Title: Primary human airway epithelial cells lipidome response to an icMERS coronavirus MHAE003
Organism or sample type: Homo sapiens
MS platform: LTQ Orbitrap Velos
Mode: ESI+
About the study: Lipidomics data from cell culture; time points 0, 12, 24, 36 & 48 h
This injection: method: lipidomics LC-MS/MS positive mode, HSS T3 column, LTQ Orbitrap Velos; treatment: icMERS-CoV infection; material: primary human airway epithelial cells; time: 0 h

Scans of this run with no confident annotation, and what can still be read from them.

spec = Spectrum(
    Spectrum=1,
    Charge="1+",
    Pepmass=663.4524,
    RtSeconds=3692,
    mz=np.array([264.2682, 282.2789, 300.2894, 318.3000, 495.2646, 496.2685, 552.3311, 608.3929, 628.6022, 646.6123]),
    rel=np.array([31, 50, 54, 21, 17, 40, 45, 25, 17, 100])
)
Composition C42H64O4P+; not identified further. A better scan would help confirm this. Some main peaks are unassigned, so the spectrum may be mixed.

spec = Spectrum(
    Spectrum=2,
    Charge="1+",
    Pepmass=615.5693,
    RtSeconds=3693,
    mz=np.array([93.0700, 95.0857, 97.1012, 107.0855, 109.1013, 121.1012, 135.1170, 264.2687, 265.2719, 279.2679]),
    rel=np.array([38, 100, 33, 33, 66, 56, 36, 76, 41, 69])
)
Candidate ion formulas, none certain: C36H75N2O5+ (94% of fragment height). Top candidate: [M+H]+ of C36H74N2O5. Under C36H75N2O5+: fragment formulas: 279.2679 C19H35O+, 264.2687 C18H34N+, 135.1170 C10H15+, 121.1012 C9H13+, 109.1013 C8H13+, 107.0855 C8H11+, 97.1012 C7H13+, 95.0857 C7H11+, 93.0700 C7H9+.

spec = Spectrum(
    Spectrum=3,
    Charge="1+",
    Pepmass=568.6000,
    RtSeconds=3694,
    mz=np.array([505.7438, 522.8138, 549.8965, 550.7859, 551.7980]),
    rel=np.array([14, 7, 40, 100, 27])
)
Ion formula probably C37H78NO2+. A better scan would help confirm this.

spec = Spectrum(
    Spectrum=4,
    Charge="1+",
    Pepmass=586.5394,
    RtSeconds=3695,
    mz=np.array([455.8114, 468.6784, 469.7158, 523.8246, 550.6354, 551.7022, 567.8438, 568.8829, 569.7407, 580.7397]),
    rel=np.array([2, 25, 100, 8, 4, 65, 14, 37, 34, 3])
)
Ion formula probably C35H72NO5+. A better scan would help confirm this. Some main peaks are unassigned, so the spectrum may be mixed.

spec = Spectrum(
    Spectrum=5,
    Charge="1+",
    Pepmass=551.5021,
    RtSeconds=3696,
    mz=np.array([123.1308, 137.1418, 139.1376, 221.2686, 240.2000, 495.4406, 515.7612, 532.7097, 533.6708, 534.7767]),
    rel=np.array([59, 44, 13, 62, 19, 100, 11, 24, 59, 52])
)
Ion formula probably C35H67O4+.

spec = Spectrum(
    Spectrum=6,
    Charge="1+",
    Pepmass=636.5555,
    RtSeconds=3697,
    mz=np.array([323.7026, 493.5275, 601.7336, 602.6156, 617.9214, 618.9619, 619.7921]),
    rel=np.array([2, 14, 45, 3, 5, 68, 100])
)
Ion formula probably C39H74NO5+. A better scan would help confirm this. Some main peaks are unassigned, so the spectrum may be mixed.

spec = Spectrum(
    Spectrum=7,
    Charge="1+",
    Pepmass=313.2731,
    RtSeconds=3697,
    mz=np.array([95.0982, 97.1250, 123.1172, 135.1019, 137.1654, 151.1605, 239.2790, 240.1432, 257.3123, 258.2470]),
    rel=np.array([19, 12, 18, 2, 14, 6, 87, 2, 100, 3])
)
Composition C19H37O3+; not identified further. A better scan would help confirm this. Some main peaks are unassigned, so the spectrum may be mixed.

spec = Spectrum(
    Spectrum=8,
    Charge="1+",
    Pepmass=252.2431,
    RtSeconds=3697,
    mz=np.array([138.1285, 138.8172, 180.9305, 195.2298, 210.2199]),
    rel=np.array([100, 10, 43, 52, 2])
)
Ion formula probably C15H30N3+. A better scan would help confirm this. Some main peaks are unassigned, so the spectrum may be mixed.

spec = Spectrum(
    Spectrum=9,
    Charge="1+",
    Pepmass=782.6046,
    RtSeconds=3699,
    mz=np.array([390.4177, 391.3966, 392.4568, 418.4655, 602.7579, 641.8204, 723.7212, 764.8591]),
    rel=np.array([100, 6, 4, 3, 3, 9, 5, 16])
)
Ion formula probably C45H85NO7P+. Some main peaks are unassigned, so the spectrum may be mixed.

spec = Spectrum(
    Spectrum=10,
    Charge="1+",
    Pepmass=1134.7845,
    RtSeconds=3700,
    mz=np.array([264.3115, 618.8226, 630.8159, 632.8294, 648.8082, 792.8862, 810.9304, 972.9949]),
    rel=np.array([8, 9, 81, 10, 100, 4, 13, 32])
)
Composition C60H112NO18+; not identified further. A better scan would help confirm this.

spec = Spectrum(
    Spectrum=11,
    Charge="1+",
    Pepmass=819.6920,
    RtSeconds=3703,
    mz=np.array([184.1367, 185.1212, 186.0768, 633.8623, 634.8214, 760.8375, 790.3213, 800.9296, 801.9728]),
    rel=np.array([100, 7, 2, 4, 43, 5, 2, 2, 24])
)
Probably PC O-38:1, C46H92NO7P, as [M+NH4]+. A better scan would help confirm this.

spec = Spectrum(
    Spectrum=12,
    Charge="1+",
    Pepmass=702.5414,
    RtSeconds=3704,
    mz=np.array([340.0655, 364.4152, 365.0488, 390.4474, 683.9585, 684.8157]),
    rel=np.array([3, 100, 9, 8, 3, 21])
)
Composition C39H77NO7P+; not identified further. A better scan would help confirm this. Some main peaks are unassigned, so the spectrum may be mixed.

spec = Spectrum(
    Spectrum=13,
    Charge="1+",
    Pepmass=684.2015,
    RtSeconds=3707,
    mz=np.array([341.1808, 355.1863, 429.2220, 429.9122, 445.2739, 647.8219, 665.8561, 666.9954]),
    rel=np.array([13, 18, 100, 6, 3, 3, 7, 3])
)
Reads as siloxane background ion. A better scan would help confirm this.

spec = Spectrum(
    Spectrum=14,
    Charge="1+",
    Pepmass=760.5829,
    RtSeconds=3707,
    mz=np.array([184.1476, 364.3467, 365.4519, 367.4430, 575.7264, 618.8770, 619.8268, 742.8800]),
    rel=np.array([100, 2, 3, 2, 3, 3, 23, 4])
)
Ion formula probably C42H83NO8P+. A better scan would help confirm this.

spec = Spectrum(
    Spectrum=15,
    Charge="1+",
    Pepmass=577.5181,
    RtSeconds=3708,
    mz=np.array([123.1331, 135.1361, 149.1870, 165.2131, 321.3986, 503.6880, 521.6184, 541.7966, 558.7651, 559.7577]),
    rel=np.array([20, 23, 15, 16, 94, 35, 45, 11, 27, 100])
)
Composition C37H69O4+; not identified further. A better scan would help confirm this.

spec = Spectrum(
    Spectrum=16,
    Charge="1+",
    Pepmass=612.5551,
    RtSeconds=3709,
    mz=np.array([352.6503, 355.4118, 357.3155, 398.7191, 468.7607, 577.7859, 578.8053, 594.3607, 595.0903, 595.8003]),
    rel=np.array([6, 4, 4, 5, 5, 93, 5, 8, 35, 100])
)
Composition C37H74NO5+; not identified further. A better scan would help confirm this. Some main peaks are unassigned, so the spectrum may be mixed.

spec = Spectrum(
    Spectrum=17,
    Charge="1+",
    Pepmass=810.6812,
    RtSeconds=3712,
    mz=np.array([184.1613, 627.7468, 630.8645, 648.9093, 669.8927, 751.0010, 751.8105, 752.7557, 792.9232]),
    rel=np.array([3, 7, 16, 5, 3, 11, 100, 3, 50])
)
Ion formula probably C48H92NO8+. Another ion of the same compound would help confirm this. Some main peaks are unassigned, so the spectrum may be mixed.

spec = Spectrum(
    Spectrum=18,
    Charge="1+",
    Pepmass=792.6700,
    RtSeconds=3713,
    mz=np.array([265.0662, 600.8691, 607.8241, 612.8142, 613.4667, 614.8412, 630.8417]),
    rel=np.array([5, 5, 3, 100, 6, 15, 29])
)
Composition C48H90NO7+; not identified further. A better scan would help confirm this. Some main peaks are unassigned, so the spectrum may be mixed.

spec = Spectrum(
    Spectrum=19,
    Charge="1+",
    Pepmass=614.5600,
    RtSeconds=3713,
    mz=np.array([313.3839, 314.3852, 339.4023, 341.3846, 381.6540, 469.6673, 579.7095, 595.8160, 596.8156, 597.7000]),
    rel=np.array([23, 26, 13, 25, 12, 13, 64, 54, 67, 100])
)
Ion formula probably C37H74NO5+. The selected precursor is its M+2 isotope peak.

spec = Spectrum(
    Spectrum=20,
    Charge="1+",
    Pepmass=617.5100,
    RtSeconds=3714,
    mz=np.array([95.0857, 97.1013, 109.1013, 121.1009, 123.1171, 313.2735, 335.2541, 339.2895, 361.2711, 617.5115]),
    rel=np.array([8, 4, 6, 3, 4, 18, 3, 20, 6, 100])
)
Ion formula probably C37H70NaO5+.
Annotated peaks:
- 95.0857: C7H11+
- 97.1013: C7H13+
- 109.1013: C8H13+
- 121.1009: C9H13+
- 123.1171: C9H15+
- 313.2735: C19H37O3+
- 335.2541: C19H36NaO3+
- 361.2711: C21H38NaO3+
- 617.5115: C37H70NaO5+ precursor

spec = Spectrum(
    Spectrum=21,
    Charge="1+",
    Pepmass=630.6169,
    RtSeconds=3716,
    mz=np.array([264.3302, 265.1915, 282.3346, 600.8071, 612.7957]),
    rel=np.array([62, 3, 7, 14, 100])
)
Composition C42H80NO2+; not identified further. A better scan would help confirm this. Some main peaks are unassigned, so the spectrum may be mixed.

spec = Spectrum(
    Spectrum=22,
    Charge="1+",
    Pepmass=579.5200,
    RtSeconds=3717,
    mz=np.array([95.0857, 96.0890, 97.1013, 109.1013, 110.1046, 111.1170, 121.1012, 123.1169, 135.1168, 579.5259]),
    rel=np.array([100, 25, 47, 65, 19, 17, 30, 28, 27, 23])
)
Low-mass fragments fit 135.1168 C10H15+, 123.1169 C9H15+, 121.1012 C9H13+, 111.1170 C8H15+, 109.1013 C8H13+, 97.1013 C7H13+, 95.0857 C7H11+.

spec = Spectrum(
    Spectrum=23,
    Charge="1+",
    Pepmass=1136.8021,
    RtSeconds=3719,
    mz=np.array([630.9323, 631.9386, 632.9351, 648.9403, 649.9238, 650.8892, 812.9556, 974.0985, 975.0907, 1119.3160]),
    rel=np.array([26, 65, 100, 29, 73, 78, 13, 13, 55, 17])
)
Ion formula probably C60H112NO18+. The selected precursor is its M+2 isotope peak.

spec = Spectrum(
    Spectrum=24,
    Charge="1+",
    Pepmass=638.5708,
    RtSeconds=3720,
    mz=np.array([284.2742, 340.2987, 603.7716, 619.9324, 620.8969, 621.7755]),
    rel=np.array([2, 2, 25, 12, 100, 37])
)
Composition C39H76NO5+; not identified further. A better scan would help confirm this. Some main peaks are unassigned, so the spectrum may be mixed.

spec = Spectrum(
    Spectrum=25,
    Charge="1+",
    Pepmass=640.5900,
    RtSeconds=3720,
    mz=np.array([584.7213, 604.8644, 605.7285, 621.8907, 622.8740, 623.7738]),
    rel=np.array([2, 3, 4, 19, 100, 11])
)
Composition C39H78NO5+; not identified further. A better scan would help confirm this. Some main peaks are unassigned, so the spectrum may be mixed.

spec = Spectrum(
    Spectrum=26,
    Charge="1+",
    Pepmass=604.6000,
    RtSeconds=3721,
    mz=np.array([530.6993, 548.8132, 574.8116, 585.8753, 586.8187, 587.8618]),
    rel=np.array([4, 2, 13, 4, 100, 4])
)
Composition C40H78NO2+; not identified further. A better scan would help confirm this. Some main peaks are unassigned, so the spectrum may be mixed.

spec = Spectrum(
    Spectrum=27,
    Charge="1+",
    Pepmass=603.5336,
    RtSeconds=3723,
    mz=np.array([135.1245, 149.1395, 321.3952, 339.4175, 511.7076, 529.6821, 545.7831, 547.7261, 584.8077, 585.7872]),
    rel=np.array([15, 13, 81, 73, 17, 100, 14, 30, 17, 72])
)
Composition C39H71O4+; not identified further. A better scan would help confirm this.

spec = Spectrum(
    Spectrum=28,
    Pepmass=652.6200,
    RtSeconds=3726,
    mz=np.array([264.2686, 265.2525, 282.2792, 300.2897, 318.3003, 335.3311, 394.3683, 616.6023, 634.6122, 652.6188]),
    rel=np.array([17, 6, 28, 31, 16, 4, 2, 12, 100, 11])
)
A weak lead: Cer 41:1;O3, C41H81NO4, [M+H]+.
Annotated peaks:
- 264.2686: C18H34N+
- 265.2525: C18H33O+
- 282.2792: C18H36NO+
- 300.2897: C18H38NO2+
- 318.3003: C18H40NO3+
- 616.6023: C41H78NO2+ (loss of 2 H2O)
- 634.6122: C41H80NO3+ (loss of H2O)
- 652.6188: C41H82NO4+ precursor

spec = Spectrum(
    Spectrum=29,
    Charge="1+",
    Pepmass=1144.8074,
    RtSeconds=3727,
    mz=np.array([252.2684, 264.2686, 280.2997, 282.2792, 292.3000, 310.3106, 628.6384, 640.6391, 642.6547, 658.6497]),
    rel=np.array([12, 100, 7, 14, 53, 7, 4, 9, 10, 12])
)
Ion formula probably C62H114NO17+.
Annotated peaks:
- 252.2684: C17H34N+
- 264.2686: C18H34N+
- 280.2997: C19H38N+
- 282.2792: C18H36NO+
- 292.3000: C20H38N+
- 310.3106: C20H40NO+
- 640.6391: C44H82NO+
- 642.6547: C44H84NO+
- 658.6497: C44H84NO2+

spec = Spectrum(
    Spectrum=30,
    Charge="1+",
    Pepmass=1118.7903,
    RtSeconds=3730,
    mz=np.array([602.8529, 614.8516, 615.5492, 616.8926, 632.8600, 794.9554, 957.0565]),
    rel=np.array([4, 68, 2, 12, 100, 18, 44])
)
Composition C60H112NO17+; not identified further. A better scan would help confirm this. Some main peaks are unassigned, so the spectrum may be mixed.

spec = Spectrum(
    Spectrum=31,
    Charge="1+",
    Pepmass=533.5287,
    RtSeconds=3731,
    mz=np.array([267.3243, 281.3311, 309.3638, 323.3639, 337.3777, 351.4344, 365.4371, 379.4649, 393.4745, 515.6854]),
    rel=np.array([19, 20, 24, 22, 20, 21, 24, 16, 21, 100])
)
Ion formula probably C36H69O2+. Some main peaks are unassigned, so the spectrum may be mixed.

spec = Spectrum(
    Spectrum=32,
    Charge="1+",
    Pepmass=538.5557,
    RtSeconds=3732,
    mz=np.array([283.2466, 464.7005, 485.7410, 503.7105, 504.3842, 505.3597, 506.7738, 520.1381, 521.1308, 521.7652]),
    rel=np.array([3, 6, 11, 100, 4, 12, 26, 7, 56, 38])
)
Ion formula probably C35H72NO2+. A better scan would help confirm this.

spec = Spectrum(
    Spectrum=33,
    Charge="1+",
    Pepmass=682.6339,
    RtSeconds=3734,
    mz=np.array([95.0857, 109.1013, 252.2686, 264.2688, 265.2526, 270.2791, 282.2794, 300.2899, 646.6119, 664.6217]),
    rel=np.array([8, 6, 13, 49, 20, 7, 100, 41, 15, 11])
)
A weak lead: Cer 42:1;O4, C42H83NO5, [M+H]+.
Annotated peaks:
- 95.0857: C7H11+
- 109.1013: C8H13+
- 252.2686: C17H34N+
- 264.2688: C18H34N+
- 265.2526: C18H33O+
- 270.2791: C17H36NO+
- 282.2794: C18H36NO+
- 300.2899: C18H38NO2+
- 646.6119: C42H80NO3+ (loss of 2 H2O)
- 664.6217: C42H82NO4+ (loss of H2O)

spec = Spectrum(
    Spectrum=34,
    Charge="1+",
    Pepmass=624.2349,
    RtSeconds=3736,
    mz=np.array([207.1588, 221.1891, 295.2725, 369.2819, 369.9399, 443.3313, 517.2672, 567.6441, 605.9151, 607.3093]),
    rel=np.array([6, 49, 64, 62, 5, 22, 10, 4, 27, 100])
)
Reads as siloxane background ion. A better scan would help confirm this.
